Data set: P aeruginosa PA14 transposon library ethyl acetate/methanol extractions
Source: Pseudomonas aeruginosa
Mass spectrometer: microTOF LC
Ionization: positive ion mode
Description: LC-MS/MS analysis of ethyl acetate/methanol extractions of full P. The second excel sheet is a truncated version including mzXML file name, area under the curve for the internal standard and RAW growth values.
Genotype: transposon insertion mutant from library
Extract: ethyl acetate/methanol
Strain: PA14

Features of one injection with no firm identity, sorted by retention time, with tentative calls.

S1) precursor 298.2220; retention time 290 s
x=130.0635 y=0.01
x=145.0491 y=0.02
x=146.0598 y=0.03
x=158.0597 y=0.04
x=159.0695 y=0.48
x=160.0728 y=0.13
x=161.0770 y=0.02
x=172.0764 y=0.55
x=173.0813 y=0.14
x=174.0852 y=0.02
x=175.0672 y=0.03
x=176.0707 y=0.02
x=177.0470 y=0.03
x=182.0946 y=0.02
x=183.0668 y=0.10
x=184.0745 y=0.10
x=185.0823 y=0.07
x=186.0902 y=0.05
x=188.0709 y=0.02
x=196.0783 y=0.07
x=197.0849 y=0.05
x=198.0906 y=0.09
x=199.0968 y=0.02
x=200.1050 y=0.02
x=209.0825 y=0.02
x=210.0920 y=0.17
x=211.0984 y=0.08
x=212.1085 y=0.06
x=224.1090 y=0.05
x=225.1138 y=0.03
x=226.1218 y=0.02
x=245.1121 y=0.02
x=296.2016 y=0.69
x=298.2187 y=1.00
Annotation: Ion C20H28NO+, likely [M+H]+ of C20H27NO; structure open.

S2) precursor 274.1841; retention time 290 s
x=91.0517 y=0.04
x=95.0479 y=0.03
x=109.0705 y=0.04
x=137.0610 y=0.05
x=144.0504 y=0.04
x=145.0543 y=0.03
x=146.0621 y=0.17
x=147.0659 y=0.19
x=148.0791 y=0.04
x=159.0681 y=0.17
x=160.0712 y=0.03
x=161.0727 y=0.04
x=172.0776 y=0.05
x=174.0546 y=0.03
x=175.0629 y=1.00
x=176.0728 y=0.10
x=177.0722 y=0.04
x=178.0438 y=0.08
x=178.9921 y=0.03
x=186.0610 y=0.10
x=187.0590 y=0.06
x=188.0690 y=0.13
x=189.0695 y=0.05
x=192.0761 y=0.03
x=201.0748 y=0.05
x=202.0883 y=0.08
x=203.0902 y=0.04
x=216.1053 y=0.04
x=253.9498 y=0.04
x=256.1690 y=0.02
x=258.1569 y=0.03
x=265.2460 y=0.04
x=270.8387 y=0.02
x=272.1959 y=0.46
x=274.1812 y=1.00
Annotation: Likely calcium adduct ion: CaC16H28N+.

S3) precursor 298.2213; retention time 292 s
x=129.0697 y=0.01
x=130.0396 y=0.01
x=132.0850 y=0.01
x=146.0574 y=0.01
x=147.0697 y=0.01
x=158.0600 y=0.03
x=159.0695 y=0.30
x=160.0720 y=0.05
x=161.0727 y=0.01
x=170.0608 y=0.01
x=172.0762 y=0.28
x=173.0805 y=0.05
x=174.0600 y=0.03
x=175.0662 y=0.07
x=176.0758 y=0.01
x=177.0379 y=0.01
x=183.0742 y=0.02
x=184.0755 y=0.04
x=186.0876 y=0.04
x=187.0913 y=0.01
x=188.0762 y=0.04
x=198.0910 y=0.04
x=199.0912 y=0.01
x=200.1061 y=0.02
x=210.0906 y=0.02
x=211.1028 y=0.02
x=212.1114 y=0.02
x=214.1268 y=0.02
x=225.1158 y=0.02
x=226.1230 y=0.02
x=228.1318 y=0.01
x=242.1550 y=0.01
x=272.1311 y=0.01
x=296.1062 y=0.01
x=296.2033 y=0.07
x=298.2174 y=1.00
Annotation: Tentatively CCCCCCCCC=CCc1cc(=O)c2ccccc2[nH]1 or a related isomer (C20H27NO, [M+H]+). Likely class: Quinolines and derivatives.
Candidates for C20H27NO [M+H]+, with the chance of each: CCCCCCCCC=CCc1cc(=O)c2ccccc2[nH]1, p=0.50; 2-[(E)-dec-1-enyl]-1-methylquinolin-4-one, CCCCCCCCC=Cc1cc(=O)c2ccccc2n1C, p=0.06; 2-octyl-1-prop-1-enylquinolin-4-one, CC=Cn1c(CCCCCCCC)cc(=O)c2ccccc21, p=0.04; not listed, p=0.40
Peak assignments: 158.0600 C10H8NO+ (C10H20 lost); 170.0608 C11H8NO+ (C9H20 lost); 172.0762 C11H10NO+ (C9H18 lost); 184.0755 C12H10NO+ (C8H18 lost); 198.0910 C13H12NO+ (C7H16 lost); 200.1061 C13H14NO+ (C7H14 lost); 226.1230 C15H16NO+ (C5H12 lost); 242.1550 C16H20NO+ (C4H8 lost); 298.2174 precursor

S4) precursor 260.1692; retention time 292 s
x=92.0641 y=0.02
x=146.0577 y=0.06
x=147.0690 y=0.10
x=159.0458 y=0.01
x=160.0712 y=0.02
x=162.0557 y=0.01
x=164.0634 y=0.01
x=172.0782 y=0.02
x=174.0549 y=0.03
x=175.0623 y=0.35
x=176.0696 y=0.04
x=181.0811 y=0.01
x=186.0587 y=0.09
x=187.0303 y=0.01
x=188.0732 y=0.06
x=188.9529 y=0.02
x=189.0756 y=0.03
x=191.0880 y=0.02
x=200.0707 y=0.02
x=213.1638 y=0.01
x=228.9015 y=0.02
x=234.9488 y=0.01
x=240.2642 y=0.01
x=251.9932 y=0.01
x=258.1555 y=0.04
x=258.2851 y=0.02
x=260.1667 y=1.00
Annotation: Ion C16H22NO2+, likely [M+H]+ of C16H21NO2; structure open.
Candidates for C16H21NO2 [M+H]+, with the chance of each: 2-heptyl-3-hydroxy-4(1H)-Quinolone, CCCCCCCc1nc2ccccc2c(O)c1O, p=0.24; not listed, p=0.76
Peak assignments: 159.0458 C10H7O2+ (C6H15N lost); 174.0549 C10H8NO2+ (C6H14 lost); 176.0696 C10H10NO2+ (C6H12 lost); 260.1667 precursor

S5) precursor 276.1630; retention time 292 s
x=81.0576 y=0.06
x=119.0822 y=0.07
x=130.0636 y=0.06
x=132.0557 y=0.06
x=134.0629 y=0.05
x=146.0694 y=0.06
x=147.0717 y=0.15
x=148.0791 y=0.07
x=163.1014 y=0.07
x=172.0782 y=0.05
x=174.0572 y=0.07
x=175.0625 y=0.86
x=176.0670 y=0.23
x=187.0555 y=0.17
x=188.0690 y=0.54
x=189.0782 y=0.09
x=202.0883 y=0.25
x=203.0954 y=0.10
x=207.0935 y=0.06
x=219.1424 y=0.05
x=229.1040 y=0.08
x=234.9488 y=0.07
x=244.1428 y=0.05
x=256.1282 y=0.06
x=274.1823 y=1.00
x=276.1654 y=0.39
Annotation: Ion C16H22NO3+, likely [M+H]+ of C16H21NO3; structure open. Likely class: Quinolines and derivatives. This scan alone may not settle the call.
Candidates, with the chance of each: 2-heptyl-1,3-dihydroxyquinolin-4-one, CCCCCCCc1c(O)c(=O)c2ccccc2n1O as [M+H]+, p=0.13; 1-hydroxy-2-(7-hydroxyheptyl)quinolin-1-ium-4-ol, OCCCCCCCc1cc(O)c2ccccc2[n+]1O as [M+H]+, p=0.10; 3-hydroxy-2-(7-hydroxyheptyl)-1H-quinolin-4-one, OCCCCCCCc1nc2ccccc2c(O)c1O as [M+H]+ (in silico), p=0.09; not listed, p=0.68
Peak assignments: 130.0636 C9H8N+ (C7H14O3 lost); 188.0690 C11H10NO2+ (C5H12O lost); 202.0883 C12H12NO2+ (C4H10O lost)

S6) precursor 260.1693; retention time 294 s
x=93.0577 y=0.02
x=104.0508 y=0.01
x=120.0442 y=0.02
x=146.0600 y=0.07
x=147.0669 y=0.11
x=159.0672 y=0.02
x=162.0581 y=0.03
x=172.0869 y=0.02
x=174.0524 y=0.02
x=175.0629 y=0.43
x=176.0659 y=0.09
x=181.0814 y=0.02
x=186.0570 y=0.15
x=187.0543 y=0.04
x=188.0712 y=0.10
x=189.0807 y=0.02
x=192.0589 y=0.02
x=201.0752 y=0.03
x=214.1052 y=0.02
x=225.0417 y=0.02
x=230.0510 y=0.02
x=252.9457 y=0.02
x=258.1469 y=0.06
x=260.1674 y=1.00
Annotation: Ion C16H22NO2+, likely [M+H]+ of C16H21NO2; structure open.
Candidates for C16H21NO2 [M+H]+, with the chance of each: 2-heptyl-3-hydroxy-4(1H)-Quinolone, CCCCCCCc1nc2ccccc2c(O)c1O, p=0.24; not listed, p=0.76
Peak assignments: 146.0600 C9H8NO+ (C7H14O lost); 188.0712 C11H10NO2+ (C5H12 lost); 260.1674 precursor

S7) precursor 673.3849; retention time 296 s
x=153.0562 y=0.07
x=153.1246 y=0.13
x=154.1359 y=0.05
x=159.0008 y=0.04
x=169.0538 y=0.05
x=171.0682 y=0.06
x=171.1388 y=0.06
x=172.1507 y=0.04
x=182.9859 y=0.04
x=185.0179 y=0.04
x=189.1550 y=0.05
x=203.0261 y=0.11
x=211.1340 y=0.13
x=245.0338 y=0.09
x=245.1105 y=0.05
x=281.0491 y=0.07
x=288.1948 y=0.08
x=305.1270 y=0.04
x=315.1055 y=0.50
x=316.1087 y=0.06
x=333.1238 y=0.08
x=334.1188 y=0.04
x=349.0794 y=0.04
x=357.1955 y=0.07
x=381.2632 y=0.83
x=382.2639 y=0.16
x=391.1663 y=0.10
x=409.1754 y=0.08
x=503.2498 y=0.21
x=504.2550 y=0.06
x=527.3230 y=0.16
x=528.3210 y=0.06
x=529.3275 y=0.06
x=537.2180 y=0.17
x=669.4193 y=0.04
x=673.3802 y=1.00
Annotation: Tentatively Rha-Rha-C10-C10, CCCCCCCC(CC(=O)O)OC(=O)CC(CCCCCCC)OC1OC(C)C(O)C(O)C1OC1OC(C)C(O)C(O)C1O or a related isomer (C32H58O13, [M+Na]+). Likely class: Fatty Acyls.
Candidates for C32H58O13 [M+Na]+, with the chance of each: Rha-Rha-C10-C10, CCCCCCCC(CC(=O)O)OC(=O)CC(CCCCCCC)OC1OC(C)C(O)C(O)C1OC1OC(C)C(O)C(O)C1O, p=0.60; CCCCCCCC(CC(=O)O)OC(=O)CC(CCCCCCC)OC1OC(C)C(O)C(OC2OC(C)C(O)C(O)C2O)C1O, p=0.06; CCCCCCCC(CC(=O)O)OC(=O)CC(CCCCCCC)OC1(OC2OC(C)C(O)C(O)C2O)COC(C)C(O)C1O, p=0.05; CCCCCC(C)C(CC(=O)O)OC(=O)CC(OC1OC(C)C(O)C(O)C1OC1OC(C)C(O)C(O)C1O)C(C)CCCCC, p=0.04; not listed, p=0.25
Peak assignments: 153.0562 C8H9O3+; 153.1246 C8H18NaO+; 171.1388 C10H19O2+; 211.1340 C12H19O3+; 529.3275 C24H49O12+ (C8H9NaO lost); 673.3802 precursor

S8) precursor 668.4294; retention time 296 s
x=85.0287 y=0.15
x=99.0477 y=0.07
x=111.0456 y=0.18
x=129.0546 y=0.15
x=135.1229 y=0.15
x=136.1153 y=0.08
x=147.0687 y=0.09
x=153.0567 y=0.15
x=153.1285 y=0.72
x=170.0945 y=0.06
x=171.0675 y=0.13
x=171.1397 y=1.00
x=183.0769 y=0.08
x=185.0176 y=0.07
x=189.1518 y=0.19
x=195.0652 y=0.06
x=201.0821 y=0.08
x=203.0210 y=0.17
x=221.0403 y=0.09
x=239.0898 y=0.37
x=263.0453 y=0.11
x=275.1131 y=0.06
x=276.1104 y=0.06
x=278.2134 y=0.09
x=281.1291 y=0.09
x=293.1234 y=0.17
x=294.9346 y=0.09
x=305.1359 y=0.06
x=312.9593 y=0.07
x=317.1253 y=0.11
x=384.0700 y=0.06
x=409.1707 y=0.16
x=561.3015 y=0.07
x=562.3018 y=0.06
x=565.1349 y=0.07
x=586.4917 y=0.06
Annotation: Tentative composition C32H62NO13+. This ion alone may not settle the call.
Peak assignments: 85.0287 C4H5O2+; 111.0456 C6H7O2+; 129.0546 C6H9O3+; 153.1285 C10H17O+; 171.1397 C10H19O2+; 195.0652 C10H11O4+; 239.0898 C12H15O5+; 275.1131 C12H19O7+; 276.1104 C11H18NO7+; 278.2134 C17H28NO2+; 281.1291 C22H17+; 293.1234 C12H21O8+; 317.1253 C14H21O8+; 409.1707 C17H29O11+
